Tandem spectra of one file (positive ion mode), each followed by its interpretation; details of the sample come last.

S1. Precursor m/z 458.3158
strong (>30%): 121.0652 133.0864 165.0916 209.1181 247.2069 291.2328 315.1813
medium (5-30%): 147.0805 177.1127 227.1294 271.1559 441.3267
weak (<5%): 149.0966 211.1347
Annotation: Fragments with one fitting formula: 133.0864 C6H13O3+, 121.0652 C8H9O+. Observed at 7.0 min.

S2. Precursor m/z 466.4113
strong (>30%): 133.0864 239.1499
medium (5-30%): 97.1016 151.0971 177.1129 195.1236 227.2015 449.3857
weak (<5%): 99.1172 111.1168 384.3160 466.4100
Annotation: Ion C25H56NO6+, likely [M+NH4]+ of C25H52O6; structure open. A better scan would help confirm this. (p = 0.89). Observed at 7.0 min.
Annotated peaks: 97.1016 C7H13+ | 111.1168 C8H15+ | 151.0971 C6H15O4+ | 195.1236 C8H19O5+ | 227.2015 C14H27O2+ | 239.1499 C10H23O6+ | 449.3857 C25H53O6+ (loss of NH3) | 466.4100 C25H56NO6+ precursor
Possible structures for C25H52O6 [M+NH4]+ (probability): CCCCCCCCCCCCCCCOCCOCCOCCOCCOCCO, p=0.44 | other, p=0.56

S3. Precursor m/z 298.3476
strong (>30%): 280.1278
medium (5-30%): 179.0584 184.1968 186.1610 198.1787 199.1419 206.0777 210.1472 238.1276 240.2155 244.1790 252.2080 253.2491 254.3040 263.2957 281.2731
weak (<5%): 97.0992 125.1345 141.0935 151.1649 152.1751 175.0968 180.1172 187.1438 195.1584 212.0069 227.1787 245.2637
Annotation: Best ion formula, uncertain: C20H44N+. Some main peaks are unassigned, so the spectrum may be mixed. Observed at 7.0 min.

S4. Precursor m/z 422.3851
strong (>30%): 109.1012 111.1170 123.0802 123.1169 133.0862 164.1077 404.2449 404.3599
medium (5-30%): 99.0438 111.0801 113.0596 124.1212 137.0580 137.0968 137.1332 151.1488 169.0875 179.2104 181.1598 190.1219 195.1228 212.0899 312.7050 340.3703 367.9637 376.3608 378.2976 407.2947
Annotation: Ion C23H52NO5+, likely [M+NH4]+ of C23H48O5; structure open. A better scan would help confirm this. (p = 0.78). Observed at 7.0 min.
Annotated peaks: 99.0438 C5H7O2+ | 109.1012 C8H13+ | 111.0801 C7H11O+ | 111.1170 C8H15+ | 113.0596 C6H9O2+ | 123.0802 C8H11O+ | 123.1169 C9H15+ | 137.0968 C9H13O+ | 137.1332 C10H17+ | 151.1488 C11H19+ | 181.1598 C12H21O+ | 195.1228 C8H19O5+
Possible structures for C23H48O5 [M+NH4]+ (probability): 2-[2-[2-(2-pentadecoxyethoxy)ethoxy]ethoxy]ethanol, CCCCCCCCCCCCCCCOCCOCCOCCOCCO, p=0.34 | other, p=0.66

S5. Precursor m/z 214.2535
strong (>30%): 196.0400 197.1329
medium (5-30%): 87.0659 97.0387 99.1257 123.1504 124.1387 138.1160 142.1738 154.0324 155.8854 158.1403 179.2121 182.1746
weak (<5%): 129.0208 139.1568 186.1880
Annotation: Composition C14H32N+; not identified further. Some main peaks are unassigned, so the spectrum may be mixed. Observed at 7.0 min.

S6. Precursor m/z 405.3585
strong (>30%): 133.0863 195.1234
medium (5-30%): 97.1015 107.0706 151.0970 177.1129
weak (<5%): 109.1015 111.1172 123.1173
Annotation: Ion C23H49O5+, likely [M+H]+ of C23H48O5; structure open. Class: Organooxygen compounds. (p = 0.99). Observed at 7.0 min.
Annotated peaks: 97.1015 C7H13+ | 107.0706 C4H11O3+ | 109.1015 C8H13+ | 111.1172 C8H15+ | 151.0970 C6H15O4+ | 195.1234 C8H19O5+
Possible structures for C23H48O5 [M+H]+ (probability): 2-[2-[2-(2-pentadecoxyethoxy)ethoxy]ethoxy]ethanol, CCCCCCCCCCCCCCCOCCOCCOCCOCCO, p=0.30 | other, p=0.70

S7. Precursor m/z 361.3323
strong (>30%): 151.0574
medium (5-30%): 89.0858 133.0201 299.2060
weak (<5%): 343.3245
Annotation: Composition C21H45O4+; not identified further. A better scan would help confirm this. Some main peaks are unassigned, so the spectrum may be mixed. Observed at 7.0 min.

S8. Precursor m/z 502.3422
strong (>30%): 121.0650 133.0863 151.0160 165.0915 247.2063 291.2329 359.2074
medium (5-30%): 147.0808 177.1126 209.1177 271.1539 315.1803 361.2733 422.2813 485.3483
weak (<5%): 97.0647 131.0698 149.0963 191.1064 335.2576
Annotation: Fragments with one fitting formula: 133.0863 C6H13O3+, 121.0650 C8H9O+. Observed at 7.0 min.

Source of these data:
Organism or sample type: Homo sapiens
Instrument: LTQ Orbitrap Velos
Run details: treatment: SARS-CoV-2 infection (USA-WA1/2020); time: 24 h; strain: HEK293T-ACE2; material: cells
Data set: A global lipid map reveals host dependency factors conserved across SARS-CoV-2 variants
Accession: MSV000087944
